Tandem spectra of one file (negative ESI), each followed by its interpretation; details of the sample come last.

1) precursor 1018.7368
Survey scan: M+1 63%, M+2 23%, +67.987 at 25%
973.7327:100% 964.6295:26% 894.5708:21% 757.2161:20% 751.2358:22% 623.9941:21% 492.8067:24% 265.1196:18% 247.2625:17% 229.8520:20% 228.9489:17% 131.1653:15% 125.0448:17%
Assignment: Ion formula probably C59H105NO10P-. A better scan would help confirm this. Much of the strong signal is not assigned to this ion. RT = 9.6 min Energy setting: 35.

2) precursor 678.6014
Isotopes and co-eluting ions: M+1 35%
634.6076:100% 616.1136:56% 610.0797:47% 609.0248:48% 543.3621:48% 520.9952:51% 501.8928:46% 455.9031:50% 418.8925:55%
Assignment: Ion formula probably C42H80NO5-. A better scan would help confirm this. Much of the strong signal is not assigned to this ion. RT = 9.7 min Energy setting: 35.

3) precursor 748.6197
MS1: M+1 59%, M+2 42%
748.6219:10%[C43H87ClNO6- (precursor)] 712.6436:100%[C43H86NO6- (HCl lost)] 616.7611:10% 388.3072:8%[C21H42NO5-] 374.2894:30%[C20H40NO5-] 160.1975:6% 140.0974:6% 118.0504:8%[C4H8NO3-]
Assignment: A weak lead: Cer 43:0;O5, C43H87NO6, [M+Cl]-. RT = 9.8 min Energy setting: 35.

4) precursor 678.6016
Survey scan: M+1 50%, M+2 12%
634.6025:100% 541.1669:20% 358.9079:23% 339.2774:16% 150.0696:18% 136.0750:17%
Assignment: Ion formula C42H80NO5-; adduct and structure open. A better scan would help confirm this. RT = 9.7 min Energy setting: 35.

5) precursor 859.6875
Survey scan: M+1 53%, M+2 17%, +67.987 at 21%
859.6865:1%[C48H96N2O8P- (precursor)] 799.6663:100%[C46H92N2O6P- (C2H4O2 lost)] 168.0422:14%[C4H11NO4P-]
Assignment: Ion C48H96N2O8P-, likely [M+HCOO]- of C47H95N2O6P; structure open. RT = 9.7 min Energy setting: 35.

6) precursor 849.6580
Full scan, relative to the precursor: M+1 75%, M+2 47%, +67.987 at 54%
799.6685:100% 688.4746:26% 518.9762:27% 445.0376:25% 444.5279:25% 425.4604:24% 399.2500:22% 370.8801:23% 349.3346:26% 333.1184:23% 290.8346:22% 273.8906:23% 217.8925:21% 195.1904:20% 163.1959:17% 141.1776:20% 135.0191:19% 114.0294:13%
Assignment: Ion formula probably C47H95ClN2O6P-. A better scan would help confirm this. RT = 9.8 min Energy setting: 35.

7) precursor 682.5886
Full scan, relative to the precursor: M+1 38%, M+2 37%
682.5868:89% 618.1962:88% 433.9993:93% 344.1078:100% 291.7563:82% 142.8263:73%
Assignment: Ion formula probably C42H81ClNO3-. This ion alone may not settle the call. Much of the strong signal is not assigned to this ion. RT = 9.7 min Energy setting: 35.

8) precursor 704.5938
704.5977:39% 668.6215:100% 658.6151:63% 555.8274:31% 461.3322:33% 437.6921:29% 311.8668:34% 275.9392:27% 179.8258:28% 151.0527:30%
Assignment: Ion formula probably C41H83ClNO5-. A better scan would help confirm this. Much of the strong signal is not assigned to this ion. The spectrum may be mixed. RT = 9.7 min Energy setting: 35.

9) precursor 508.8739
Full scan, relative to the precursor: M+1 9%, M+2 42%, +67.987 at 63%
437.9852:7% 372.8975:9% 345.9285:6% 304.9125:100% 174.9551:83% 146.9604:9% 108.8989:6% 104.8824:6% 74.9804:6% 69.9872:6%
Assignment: Likely inorganic or metal-containing ion. RT = 9.7 min Energy setting: 35.

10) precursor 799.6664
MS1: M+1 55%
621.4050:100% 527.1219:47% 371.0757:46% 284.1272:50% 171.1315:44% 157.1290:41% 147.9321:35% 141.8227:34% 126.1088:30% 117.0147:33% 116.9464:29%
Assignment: Ion formula C46H92N2O6P-; adduct and structure open. This ion alone may not settle the call. Much of the strong signal is not assigned to this ion. RT = 9.6 min Energy setting: 35.

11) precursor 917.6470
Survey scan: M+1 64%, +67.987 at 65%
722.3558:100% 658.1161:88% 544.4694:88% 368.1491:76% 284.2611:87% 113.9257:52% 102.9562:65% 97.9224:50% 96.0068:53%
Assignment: Ion formula probably C48H96ClN2NaO8P-. This ion alone may not settle the call. RT = 9.7 min Energy setting: 35.

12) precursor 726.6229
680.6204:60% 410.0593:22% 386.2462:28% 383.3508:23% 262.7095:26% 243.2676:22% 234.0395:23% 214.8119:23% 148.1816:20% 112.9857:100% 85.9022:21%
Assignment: Ion formula probably C43H84NO7-. Much of the strong signal is not assigned to this ion. The spectrum may be mixed. RT = 9.7 min Energy setting: 35.

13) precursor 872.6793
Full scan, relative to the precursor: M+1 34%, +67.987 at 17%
826.6739:100%[C48H92NO9- (CH2O2 lost)] 646.6122:25%[C42H80NO3-] 277.7146:15% 228.9497:13% 118.9240:11% 109.9422:9% 106.8619:9%
Assignment: Ion formula probably C49H94NO11-. RT = 9.7 min Energy setting: 35.

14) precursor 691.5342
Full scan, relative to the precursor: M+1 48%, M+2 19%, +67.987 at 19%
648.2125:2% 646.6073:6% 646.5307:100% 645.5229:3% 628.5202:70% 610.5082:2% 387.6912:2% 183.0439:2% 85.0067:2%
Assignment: Formula candidates: C37H76N2O7P-, score 0.09. RT = 9.6 min Energy setting: 35.

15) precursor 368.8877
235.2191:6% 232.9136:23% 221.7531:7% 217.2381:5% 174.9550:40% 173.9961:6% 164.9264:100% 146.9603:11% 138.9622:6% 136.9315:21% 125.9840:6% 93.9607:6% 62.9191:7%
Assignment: Likely inorganic or metal-containing ion. The spectrum may be mixed. RT = 9.8 min Energy setting: 35.

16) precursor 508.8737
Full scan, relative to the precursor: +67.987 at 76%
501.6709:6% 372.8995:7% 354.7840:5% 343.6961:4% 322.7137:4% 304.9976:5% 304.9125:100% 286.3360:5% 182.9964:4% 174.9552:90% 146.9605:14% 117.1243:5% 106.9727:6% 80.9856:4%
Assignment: Likely inorganic or metal-containing ion. RT = 9.8 min Energy setting: 35.

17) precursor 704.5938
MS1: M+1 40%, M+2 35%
704.5988:56%[C41H83ClNO5- (precursor)] 668.6223:100%[C41H82NO5- (HCl lost)] 658.6156:30% 528.0712:6% 438.4436:8% 432.3109:7% 369.3380:8%[C23H45O3-] 202.1387:6% 101.0036:6%
Assignment: Likely the lipid Cer 41:0;O4 (C41H83NO5, [M+Cl]-). RT = 9.6 min Energy setting: 35.

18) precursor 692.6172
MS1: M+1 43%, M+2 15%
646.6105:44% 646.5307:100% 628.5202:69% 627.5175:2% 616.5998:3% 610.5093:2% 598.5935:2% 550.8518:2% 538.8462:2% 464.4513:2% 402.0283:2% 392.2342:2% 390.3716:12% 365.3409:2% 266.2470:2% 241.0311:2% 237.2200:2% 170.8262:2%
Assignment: Ion formula C43H82NO5-; adduct and structure open. Much of the strong signal is not assigned to this ion. RT = 9.7 min Energy setting: 35.

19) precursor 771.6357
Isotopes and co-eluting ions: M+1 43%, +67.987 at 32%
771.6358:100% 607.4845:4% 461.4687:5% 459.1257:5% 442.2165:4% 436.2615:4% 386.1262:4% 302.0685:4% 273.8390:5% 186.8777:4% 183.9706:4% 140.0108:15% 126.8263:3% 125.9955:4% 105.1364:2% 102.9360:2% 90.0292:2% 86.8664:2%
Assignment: Ion formula probably C44H88N2O6P-. A better scan would help confirm this. RT = 9.7 min Energy setting: 35.

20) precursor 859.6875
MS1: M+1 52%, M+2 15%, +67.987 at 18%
859.6855:1%[C48H96N2O8P- (precursor)] 799.6653:100%[C46H92N2O6P- (C2H4O2 lost)] 168.0421:14%[C4H11NO4P-]
Assignment: Ion C48H96N2O8P-, likely [M+HCOO]- of C47H95N2O6P; structure open. RT = 9.7 min Energy setting: 35.

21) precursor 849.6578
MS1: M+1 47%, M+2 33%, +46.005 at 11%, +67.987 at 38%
799.6663:100% 753.2015:5% 671.5242:7% 587.3343:4% 560.1950:5% 449.9524:6% 405.0622:4% 336.8804:4% 327.1980:4% 326.3747:5%[C22H48N-] 288.9613:4% 288.7219:4% 286.2657:4% 168.0419:12% 155.9144:3% 109.8971:4% 90.0686:2%
Assignment: A weak lead: SM 42:1;O2, C47H95N2O6P, [M+Cl]-. RT = 9.7 min Energy setting: 35.

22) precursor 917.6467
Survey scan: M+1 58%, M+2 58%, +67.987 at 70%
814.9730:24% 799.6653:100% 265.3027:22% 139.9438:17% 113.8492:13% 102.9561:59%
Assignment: Ion formula probably C48H96ClN2NaO8P-. This ion alone may not settle the call. RT = 9.7 min Energy setting: 35.

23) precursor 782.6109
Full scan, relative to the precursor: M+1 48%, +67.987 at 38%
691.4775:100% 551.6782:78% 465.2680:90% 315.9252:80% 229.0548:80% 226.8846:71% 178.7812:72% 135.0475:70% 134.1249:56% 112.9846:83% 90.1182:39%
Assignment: Ion formula probably C43H85NNaO9-. This ion alone may not settle the call. Much of the strong signal is not assigned to this ion. RT = 9.6 min Energy setting: 35.

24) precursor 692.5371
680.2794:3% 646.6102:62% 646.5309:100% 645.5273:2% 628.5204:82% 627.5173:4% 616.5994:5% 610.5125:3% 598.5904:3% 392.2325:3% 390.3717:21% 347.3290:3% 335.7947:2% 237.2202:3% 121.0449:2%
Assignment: Likely inorganic or metal-containing ion. A better scan would help confirm this. The spectrum may be mixed. RT = 9.8 min Energy setting: 35.

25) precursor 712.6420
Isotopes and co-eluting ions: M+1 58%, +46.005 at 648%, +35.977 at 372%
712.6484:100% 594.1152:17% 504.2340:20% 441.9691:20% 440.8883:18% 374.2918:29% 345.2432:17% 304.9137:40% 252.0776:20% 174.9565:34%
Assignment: Ion formula probably C43H86NO6-. A better scan would help confirm this. RT = 9.7 min Energy setting: 35.

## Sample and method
Organism or sample type: Homo sapiens
Acquired on: Obitrap ID-X Tribrid
Material: tibial bone
Time: 790 days post-mortem
Clinical group: deceased body donor
Decomposition stage: Skeletonised
Method: HILIC, negative ESI, metabolomics
Data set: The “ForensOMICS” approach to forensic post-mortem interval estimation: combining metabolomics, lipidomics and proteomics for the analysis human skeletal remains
